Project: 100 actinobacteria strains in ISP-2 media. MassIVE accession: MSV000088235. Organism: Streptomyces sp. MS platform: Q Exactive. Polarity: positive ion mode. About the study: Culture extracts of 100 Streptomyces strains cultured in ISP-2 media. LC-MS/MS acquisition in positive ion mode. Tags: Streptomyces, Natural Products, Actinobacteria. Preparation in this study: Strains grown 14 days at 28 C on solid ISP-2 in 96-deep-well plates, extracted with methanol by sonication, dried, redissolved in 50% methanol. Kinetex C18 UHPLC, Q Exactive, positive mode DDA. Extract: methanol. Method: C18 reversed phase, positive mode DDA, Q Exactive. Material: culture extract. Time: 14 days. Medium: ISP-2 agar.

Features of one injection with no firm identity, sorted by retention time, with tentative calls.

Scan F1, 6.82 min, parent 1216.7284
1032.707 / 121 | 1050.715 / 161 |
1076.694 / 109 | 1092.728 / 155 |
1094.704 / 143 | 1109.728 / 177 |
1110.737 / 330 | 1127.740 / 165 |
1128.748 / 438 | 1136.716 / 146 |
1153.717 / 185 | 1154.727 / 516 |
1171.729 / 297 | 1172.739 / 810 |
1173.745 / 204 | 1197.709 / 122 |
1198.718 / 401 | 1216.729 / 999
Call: Precursor loses H2O to 1198.718, CO2 to 1172.739.

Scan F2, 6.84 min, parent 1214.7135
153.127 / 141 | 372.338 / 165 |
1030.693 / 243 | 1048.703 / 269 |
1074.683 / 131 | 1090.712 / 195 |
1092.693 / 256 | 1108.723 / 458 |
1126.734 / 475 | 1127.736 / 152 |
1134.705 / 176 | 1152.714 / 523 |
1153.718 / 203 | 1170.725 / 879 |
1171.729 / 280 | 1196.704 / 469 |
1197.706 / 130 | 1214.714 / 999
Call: Tentatively Malonylniphimycin, CNC(=N)NCCCC=CCCCC(C)CC(C)C1OC(=O)C(C)C(O)C=CC(C)C(O)CC(O)C(C)C(O)CCC(C)C(O)CC2(O)OC(CC(OC(=O)CC(=O)O)CC(O)CC(O)CC(O)C=CC=CC1C)CC(OC(=O)CC(=O)O)C2O or a related isomer (C61H103N3O21, [M+H]+). Likely class: Carboxylic acids and derivatives.
Assigned peaks: 153.127 C10H17O+; 372.338 C24H42N3+; 1030.693 C57H96N3O13+; 1074.683 C58H96N3O15+; 1090.712 C59H100N3O15+; 1092.693 C58H98N3O16+; 1108.723 C59H102N3O16+; 1126.734 C59H104N3O17+; 1134.705 C60H100N3O17+; 1152.714 C60H102N3O18+; 1170.725 C60H104N3O19+; 1196.704 C61H102N3O20+; 1214.714 C61H104N3O21+ precursor
Candidates for C61H103N3O21 [M+H]+, with the chance of each: Malonylniphimycin, CNC(=N)NCCCC=CCCCC(C)CC(C)C1OC(=O)C(C)C(O)C=CC(C)C(O)CC(O)C(C)C(O)CCC(C)C(O)CC2(O)OC(CC(OC(=O)CC(=O)O)CC(O)CC(O)CC(O)C=CC=CC1C)CC(OC(=O)CC(=O)O)C2O, p=0.18; other, p=0.82

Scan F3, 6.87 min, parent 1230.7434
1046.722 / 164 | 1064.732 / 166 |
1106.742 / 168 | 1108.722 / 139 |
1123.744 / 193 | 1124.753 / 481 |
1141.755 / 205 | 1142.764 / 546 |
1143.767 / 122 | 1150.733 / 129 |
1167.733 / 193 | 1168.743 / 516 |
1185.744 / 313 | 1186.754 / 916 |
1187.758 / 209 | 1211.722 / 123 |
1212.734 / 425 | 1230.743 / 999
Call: Ion formula probably C62H106N3O21+. The selected precursor is its M+2 isotope peak.

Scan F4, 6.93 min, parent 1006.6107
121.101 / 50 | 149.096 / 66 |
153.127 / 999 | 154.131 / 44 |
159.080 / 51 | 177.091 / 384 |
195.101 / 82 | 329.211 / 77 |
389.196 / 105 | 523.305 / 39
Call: Ion formula probably C54H88NO16+. Another ion of the same compound would help confirm this.
Assigned peaks: 121.101 C9H13+; 149.096 C10H13O+; 153.127 C10H17O+; 159.080 C11H11O+; 177.091 C11H13O2+; 195.101 C11H15O3+; 329.211 C21H29O3+; 389.196 C22H29O6+

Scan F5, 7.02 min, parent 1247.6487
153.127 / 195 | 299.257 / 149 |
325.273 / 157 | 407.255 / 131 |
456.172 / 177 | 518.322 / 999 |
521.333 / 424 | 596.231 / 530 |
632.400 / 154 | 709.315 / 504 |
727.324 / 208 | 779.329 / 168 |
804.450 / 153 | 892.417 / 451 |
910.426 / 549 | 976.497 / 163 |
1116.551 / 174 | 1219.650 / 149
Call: Tentatively Glycinocin A, CCC(C)C1NC(=O)C(C(C)O)NC(=O)CNC(=O)C(CC(=O)O)NC(=O)CNC(=O)C(CC(=O)O)NC(=O)CNC(=O)C2CCCCN2C(=O)C(NC(=O)C(CC(=O)O)NC(=O)C=CCCCCCCCCCC(C)C)CNC(=O)C2CCCN2C1=O or a related isomer (C57H90N12O19, [M+H]+). Likely class: Carboxylic acids and derivatives.
Assigned peaks: 153.127 C10H17O+; 299.257 C18H35O3+; 325.273 C20H37O3+; 1116.551 C55H76N10O15+•
Candidates for C57H90N12O19 [M+H]+, with the chance of each: Glycinocin A, CCC(C)C1NC(=O)C(C(C)O)NC(=O)CNC(=O)C(CC(=O)O)NC(=O)CNC(=O)C(CC(=O)O)NC(=O)CNC(=O)C2CCCCN2C(=O)C(NC(=O)C(CC(=O)O)NC(=O)C=CCCCCCCCCCC(C)C)CNC(=O)C2CCCN2C1=O, p=0.28; other, p=0.72

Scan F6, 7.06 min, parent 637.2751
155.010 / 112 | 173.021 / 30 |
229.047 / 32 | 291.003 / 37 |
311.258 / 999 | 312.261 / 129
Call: Ion formula probably C27H51KO12P+. Another ion of the same compound would help confirm this.
Assigned peaks: 311.258 C19H35O3+

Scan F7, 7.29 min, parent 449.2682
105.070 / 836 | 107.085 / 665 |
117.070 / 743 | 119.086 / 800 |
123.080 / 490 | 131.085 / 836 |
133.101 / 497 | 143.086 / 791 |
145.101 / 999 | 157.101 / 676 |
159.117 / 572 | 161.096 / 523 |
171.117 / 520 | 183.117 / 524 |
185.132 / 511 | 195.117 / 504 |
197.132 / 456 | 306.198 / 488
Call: Ion formula probably C29H37O4+.
Assigned peaks: 105.070 C8H9+; 107.085 C8H11+; 117.070 C9H9+; 119.086 C9H11+; 123.080 C8H11O+; 131.085 C10H11+; 133.101 C10H13+; 143.086 C11H11+; 145.101 C11H13+; 157.101 C12H13+; 159.117 C12H15+; 161.096 C11H13O+; 171.117 C13H15+; 183.117 C14H15+; 185.132 C14H17+; 195.117 C15H15+; 197.132 C15H17+; 306.198 C22H26O+•

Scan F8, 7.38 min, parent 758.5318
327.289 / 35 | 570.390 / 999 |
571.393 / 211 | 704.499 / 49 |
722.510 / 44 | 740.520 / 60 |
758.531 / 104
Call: Candidate ion formulas, none certain: C43H72N3O8+, score 0.73. If right, neutral C43H71N3O8, [M+H]+. Under C43H72N3O8+: main product ions: 740.520 C43H70N3O7+, 722.510 C43H68N3O6+, 704.499 C43H66N3O5+, 570.390 C33H52N3O5+.
